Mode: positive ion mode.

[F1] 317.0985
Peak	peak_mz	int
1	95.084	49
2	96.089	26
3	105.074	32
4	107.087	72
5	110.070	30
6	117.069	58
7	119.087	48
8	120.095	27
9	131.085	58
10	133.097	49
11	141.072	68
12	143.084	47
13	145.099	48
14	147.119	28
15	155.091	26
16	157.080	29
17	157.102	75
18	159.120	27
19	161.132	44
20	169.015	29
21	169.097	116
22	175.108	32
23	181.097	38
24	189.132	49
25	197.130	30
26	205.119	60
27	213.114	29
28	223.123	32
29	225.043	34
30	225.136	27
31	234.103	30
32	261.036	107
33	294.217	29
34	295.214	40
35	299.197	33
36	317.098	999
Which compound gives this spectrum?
Losses from the precursor: C4H8 to 261.036. By mass alone: 169.097 C8H13N2O2+, 157.102 C12H13+. No confident formula. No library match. Retention time: 5.4 min.

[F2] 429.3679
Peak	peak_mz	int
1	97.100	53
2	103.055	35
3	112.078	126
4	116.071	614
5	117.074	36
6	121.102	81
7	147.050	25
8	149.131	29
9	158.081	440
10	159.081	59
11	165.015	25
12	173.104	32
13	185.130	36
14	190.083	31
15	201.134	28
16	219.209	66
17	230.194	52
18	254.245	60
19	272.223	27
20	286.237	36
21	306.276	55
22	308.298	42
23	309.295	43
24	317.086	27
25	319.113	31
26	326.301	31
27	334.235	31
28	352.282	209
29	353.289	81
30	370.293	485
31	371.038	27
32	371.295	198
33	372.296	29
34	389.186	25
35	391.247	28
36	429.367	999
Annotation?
By mass alone: 158.081 C7H12NO3+, 121.102 C9H13+, 116.071 C5H10NO2+, 103.055 C8H7+. No confident formula. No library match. Retention time: 5.4 min.

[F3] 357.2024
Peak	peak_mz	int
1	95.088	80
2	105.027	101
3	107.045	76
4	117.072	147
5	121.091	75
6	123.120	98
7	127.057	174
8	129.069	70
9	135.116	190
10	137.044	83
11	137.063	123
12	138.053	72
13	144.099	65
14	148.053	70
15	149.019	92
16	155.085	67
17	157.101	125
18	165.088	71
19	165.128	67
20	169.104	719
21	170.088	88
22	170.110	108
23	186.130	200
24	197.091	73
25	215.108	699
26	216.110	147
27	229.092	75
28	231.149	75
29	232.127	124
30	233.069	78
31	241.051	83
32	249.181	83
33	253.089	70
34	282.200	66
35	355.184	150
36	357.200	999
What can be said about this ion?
By mass alone: 165.128 C11H17O+, 157.101 C12H13+. No confident formula. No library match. Retention time: 5.5 min.

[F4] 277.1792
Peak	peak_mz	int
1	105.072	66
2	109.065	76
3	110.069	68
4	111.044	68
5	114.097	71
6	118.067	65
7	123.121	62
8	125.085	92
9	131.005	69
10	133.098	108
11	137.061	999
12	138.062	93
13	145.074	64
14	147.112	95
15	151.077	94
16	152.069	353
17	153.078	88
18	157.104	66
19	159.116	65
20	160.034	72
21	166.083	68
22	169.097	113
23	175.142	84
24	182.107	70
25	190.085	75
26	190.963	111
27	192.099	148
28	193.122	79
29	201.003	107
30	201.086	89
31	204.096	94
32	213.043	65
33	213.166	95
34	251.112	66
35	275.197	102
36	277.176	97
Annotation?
By mass alone: 111.044 C6H7O2+, 109.065 C7H9O+. No confident formula. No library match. Retention time: 5.6 min.

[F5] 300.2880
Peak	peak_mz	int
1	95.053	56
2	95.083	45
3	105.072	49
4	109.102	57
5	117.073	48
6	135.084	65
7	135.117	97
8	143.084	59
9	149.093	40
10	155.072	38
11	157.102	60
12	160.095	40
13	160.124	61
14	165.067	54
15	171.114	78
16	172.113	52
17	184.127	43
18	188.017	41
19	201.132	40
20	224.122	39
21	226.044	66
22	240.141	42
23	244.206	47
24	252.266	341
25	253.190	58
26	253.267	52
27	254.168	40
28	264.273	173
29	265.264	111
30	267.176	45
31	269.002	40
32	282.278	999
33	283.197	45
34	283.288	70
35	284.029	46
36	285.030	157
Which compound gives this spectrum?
Losses from the precursor: H2O to 282.278. No confident formula. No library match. Retention time: 5.7 min.

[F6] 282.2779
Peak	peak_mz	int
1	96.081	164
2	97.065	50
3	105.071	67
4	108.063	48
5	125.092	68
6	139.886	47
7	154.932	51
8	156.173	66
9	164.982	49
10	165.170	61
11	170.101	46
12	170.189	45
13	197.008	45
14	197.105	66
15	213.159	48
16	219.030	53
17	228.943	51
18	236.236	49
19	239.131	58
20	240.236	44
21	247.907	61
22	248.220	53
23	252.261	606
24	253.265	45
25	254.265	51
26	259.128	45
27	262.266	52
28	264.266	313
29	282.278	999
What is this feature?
By mass alone: 97.065 C6H9O+, 96.081 C6H10N+. No confident formula. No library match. Retention time: 5.7 min.

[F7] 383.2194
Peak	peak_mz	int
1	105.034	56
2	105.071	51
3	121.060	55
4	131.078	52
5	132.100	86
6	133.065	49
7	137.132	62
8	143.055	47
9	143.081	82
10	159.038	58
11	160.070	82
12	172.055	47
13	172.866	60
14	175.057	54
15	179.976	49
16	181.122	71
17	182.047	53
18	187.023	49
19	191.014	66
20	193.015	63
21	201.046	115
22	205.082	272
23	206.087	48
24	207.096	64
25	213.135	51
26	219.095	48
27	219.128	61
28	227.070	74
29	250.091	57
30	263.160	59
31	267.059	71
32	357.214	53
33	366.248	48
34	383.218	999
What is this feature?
Tentative composition C22H32NaO4+. Retention time: 5.8 min.

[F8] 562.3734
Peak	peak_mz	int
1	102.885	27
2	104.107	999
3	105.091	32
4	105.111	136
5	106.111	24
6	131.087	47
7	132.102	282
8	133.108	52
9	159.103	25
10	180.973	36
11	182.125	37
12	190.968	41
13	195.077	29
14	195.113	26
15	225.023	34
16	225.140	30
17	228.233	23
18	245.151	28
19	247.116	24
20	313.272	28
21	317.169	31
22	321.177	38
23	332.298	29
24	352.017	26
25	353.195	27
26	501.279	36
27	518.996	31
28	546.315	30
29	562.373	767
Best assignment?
Tentatively LDGCC 22:6, CCC=CCC=CCC=CCC=CCC=CCC=CCCC(=O)OCC(O)COC(OCC[N+](C)(C)C)C(=O)[O-] or a related isomer (C32H51NO7, [M+H]+). This scan alone may not settle the call. Retention time: 6.0 min.
Peak formulas, by exact mass: 104.107: C5H14NO+; 131.087: C10H11+; 132.102: C6H14NO2+; 562.373: C32H52NO7+ (precursor)
Structure candidates for C32H51NO7 [M+H]+, most likely first: LDGCC 22:6, CCC=CCC=CCC=CCC=CCC=CCC=CCCC(=O)OCC(O)COC(OCC[N+](C)(C)C)C(=O)[O-], p=0.62; other, p=0.38

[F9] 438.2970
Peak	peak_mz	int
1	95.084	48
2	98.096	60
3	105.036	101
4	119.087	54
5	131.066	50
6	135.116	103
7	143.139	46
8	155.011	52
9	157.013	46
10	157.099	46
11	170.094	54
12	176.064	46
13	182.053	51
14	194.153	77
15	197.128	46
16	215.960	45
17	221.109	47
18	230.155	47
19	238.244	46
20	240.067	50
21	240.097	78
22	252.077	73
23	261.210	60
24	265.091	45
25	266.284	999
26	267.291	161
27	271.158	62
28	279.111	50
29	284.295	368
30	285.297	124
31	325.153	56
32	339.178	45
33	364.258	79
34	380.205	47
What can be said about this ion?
Tentative composition C21H45NO6P+. This scan alone may not settle the call. Retention time: 6.1 min.
Peak formulas, by exact mass: 98.096: C6H12N+; 155.011: C3H8O5P+; 170.094: C5H17NO3P+; 230.155: C15H20NO+; 266.284: C18H36N+; 284.295: C18H38NO+

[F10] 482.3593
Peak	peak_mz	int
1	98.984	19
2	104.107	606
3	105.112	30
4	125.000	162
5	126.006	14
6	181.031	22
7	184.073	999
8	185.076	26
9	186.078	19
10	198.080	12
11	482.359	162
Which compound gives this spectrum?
Probably LPC O-16:0, C24H52NO6P, as [M+H]+. Retention time: 6.1 min.
Peak formulas, by exact mass: 104.107: C5H14NO+; 125.000: C2H6O4P+; 184.073: C5H15NO4P+; 482.359: C24H53NO6P+ (precursor)

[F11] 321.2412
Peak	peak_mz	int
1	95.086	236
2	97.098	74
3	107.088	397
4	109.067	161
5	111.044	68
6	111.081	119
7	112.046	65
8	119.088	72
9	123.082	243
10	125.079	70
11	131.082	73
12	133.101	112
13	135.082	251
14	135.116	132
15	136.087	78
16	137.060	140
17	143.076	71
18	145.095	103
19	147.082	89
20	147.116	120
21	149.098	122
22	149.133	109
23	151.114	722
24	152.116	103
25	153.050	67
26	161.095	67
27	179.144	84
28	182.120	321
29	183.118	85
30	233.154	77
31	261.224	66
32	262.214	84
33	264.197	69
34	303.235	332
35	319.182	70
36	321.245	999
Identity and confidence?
By mass alone: 149.133 C11H17+, 133.101 C10H13+, 111.081 C7H11O+, 111.044 C6H7O2+, 95.086 C7H11+. No confident formula. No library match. Retention time: 6.2 min.

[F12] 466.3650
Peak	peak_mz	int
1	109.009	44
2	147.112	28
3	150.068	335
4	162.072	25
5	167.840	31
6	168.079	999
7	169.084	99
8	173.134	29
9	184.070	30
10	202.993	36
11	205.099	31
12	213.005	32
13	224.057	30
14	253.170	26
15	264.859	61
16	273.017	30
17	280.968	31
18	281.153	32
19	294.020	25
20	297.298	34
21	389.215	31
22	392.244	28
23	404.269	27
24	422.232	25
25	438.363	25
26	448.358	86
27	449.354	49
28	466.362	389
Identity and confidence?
Candidate ion formulas, none certain: C24H53NO5P+ 0.34. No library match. Retention time: 6.2 min.

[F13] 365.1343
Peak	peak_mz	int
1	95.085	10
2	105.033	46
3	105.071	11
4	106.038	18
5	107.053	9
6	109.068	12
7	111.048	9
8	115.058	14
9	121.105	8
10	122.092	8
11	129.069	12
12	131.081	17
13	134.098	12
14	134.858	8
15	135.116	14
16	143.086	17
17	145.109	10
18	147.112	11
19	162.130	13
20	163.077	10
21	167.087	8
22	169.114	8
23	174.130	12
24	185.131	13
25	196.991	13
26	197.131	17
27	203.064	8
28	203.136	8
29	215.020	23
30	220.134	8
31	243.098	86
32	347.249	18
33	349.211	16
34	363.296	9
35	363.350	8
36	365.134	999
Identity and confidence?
By mass alone: 145.109 C5H13N4O+, 143.086 C11H11+, 129.069 C10H9+, 95.085 C7H11+. No confident formula. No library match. Retention time: 6.2 min.

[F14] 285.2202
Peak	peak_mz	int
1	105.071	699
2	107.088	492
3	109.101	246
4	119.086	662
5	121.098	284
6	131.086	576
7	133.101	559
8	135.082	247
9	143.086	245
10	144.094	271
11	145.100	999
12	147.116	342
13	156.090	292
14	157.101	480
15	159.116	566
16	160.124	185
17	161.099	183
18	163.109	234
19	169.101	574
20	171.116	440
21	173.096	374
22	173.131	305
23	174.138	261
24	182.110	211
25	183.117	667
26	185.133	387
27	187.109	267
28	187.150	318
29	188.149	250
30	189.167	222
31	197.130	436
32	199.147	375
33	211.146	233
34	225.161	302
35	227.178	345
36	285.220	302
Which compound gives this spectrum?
Tentative composition C20H29O+. This scan alone may not settle the call. Retention time: 6.3 min.
Peak formulas, by exact mass: 105.071: C8H9+; 109.101: C8H13+; 119.086: C9H11+; 131.086: C10H11+; 133.101: C10H13+; 143.086: C11H11+; 144.094: C11H12+•; 145.100: C11H13+; 147.116: C11H15+; 157.101: C12H13+; 159.116: C12H15+; 160.124: C12H16+•; 169.101: C13H13+; 171.116: C13H15+; 173.096: C12H13O+; 182.110: C14H14+•; 183.117: C14H15+; 185.133: C14H17+; 285.220: C20H29O+ (precursor)

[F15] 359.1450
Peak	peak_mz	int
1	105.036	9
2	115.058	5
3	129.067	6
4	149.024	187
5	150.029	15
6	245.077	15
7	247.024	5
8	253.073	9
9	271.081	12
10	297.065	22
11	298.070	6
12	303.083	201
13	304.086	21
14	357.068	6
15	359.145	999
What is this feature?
Losses from the precursor: C4H8 to 303.083. Candidate ion formulas, none certain: C15H23N2O8+ 0.33. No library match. Retention time: 6.4 min.

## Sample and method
Organism listed for the study: Coral
Mass spectrometer: Q Exactive
Study design: Non-targeted metabolomics of coral fractions separated into mitochondria and algal symbiont organelle preparations. Samples include whole coral, mitochondrial and symbiont fractions, some at several time points (T1, T2, T4, T16).
Title: Coral Organelles
Tags: Coral, non-targted metabolomics
